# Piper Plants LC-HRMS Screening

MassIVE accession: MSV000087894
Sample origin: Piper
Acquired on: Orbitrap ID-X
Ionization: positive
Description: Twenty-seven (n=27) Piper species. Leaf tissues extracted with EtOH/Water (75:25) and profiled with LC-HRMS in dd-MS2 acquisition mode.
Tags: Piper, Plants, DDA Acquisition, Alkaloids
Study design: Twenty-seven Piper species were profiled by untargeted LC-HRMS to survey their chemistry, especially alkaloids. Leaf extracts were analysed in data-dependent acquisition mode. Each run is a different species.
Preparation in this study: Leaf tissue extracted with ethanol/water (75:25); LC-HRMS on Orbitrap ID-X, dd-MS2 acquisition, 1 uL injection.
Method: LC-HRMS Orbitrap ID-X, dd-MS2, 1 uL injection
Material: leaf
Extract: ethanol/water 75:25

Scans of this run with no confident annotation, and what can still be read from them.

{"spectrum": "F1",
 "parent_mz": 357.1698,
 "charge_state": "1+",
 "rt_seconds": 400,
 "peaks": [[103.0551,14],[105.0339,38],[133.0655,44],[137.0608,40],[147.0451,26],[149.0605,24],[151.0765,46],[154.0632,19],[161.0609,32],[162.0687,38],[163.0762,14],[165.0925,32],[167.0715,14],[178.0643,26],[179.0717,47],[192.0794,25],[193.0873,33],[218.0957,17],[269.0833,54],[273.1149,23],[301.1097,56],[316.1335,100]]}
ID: Tentative composition C21H25O5+. This ion alone may not settle the call.

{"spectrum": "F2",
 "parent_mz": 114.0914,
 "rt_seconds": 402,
 "peaks": [[55.0177,10,"C3H3O+ loss of C3H9N"],[55.0541,31,"C4H7+ loss of C2H5NO"],[55.9344,4],[56.0494,8,"C3H6N+ loss of C3H6O"],[58.0650,22,"C3H8N+ loss of C3H4O"],[63.9274,4],[67.0541,11,"C5H7+ loss of CH5NO"],[68.0493,11,"C4H6N+ loss of C2H6O"],[69.0697,44,"C5H9+ loss of CH3NO"],[70.0649,5,"C4H8N+ loss of C2H4O"],[72.0806,7,"C4H10N+ loss of C2H2O"],[72.9370,100],[79.0541,61,"C6H7+ loss of H2O + NH3"],[86.0599,7,"C4H8NO+ loss of C2H4"],[86.0962,4],[90.9475,46],[95.0490,5],[96.0807,22,"C6H10N+ loss of H2O"],[97.0647,9,"C6H9O+ loss of NH3"],[114.0913,76,"C6H12NO+ (precursor)"]]}
ID: Likely formula C6H11NO ([M+H]+, ion C6H12NO+).
Ranked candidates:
Caprolactam, OC1=NCCCCC1 as [M+H]+ (12%)
Aminocaproic acid, NCCCCCC(=O)O as [M+H-H2O]+ (4%)
Leucine, CC(C)CC(N)C(=O)O as [M+H-H2O]+ (4%)
3-iminohexan-2-one, CCCC(=N)C(C)=O as [M+H]+ (3%)
none of these (77%)

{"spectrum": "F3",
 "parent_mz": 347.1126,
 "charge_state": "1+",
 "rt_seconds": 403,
 "peaks": [[84.0442,66],[85.0280,21,"C4H5O2+"],[95.0490,31,"C6H7O+"],[96.0524,15],[99.0441,8,"C5H7O2+"],[103.0388,12,"C4H7O3+"],[105.0334,100,"C7H5O+"],[106.0367,63],[109.0291,6,"C6H5O2+"],[112.8786,4],[123.0439,75,"C7H7O2+"],[124.0475,46],[126.0550,12],[127.0389,13,"C6H7O3+"],[145.0500,7,"C6H9O4+"],[208.8834,5]]}
ID: Tentative composition C18H19O7+.
Ranked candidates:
CC(=O)OC1C=CC2OC2(COC(=O)c2ccccc2)C1OC(C)=O as [M+H]+ (20%)
CC(=O)OC1C=COC=C(COC(=O)c2ccccc2)C1OC(C)=O as [M+H]+ (5%)
CC(=O)OC1C=CC(O)C(O)(COC(=O)c2ccccc2)C1OC(C)=O as [M+H-H2O]+ (3%)
none of these (72%)

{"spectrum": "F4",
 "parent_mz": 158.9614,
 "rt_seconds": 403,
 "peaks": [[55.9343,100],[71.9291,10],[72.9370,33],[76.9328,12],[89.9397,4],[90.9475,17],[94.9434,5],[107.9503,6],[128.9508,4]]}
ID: Likely inorganic or metal-containing ion.

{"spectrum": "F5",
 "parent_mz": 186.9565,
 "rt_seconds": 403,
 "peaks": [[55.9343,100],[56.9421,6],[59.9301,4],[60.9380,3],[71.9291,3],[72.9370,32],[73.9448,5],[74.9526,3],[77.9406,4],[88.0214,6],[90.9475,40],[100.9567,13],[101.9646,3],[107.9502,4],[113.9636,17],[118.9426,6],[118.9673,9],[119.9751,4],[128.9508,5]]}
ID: Likely inorganic or metal-containing ion.

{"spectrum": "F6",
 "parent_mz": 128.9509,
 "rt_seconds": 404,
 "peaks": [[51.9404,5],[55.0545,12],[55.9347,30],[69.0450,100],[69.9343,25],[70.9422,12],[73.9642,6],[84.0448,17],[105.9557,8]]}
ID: Tentative composition C2H3Cl2O2+. The call may need more than this one scan. Some main peaks are unassigned, so the spectrum may be mixed.

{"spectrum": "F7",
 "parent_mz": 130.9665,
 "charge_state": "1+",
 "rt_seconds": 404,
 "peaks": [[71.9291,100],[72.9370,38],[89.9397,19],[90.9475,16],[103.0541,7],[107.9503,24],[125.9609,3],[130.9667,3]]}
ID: Likely inorganic or metal-containing ion.

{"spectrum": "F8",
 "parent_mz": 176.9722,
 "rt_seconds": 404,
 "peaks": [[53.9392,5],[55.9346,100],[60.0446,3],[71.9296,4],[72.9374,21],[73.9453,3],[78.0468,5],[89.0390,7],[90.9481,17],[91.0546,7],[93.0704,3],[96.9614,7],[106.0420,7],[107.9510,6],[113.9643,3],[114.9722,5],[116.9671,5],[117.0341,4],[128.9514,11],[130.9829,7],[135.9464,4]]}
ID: Likely inorganic or metal-containing ion.
